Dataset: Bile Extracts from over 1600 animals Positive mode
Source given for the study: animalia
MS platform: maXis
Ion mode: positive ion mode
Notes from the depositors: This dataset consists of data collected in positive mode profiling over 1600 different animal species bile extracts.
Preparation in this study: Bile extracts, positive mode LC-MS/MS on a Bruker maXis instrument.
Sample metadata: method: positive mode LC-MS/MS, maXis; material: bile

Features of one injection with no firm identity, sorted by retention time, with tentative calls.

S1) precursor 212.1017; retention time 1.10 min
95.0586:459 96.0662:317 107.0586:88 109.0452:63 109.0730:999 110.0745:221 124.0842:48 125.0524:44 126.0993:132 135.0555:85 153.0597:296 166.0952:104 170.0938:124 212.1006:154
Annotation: Mass differences fit CH2O2 to 166.0952. Ion formula probably C9H14N3O3+. This scan alone may not settle the call.

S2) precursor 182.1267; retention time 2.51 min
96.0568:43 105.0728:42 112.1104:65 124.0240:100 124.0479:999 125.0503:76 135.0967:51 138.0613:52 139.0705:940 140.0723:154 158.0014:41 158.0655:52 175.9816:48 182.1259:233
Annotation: Ion formula probably C9H16N3O+. The call may need more than this one scan. Much of the strong signal is not assigned to this ion.

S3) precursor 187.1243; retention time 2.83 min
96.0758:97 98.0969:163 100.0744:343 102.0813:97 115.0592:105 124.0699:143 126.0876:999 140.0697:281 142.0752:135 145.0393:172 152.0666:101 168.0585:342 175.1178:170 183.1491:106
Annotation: Unknown.
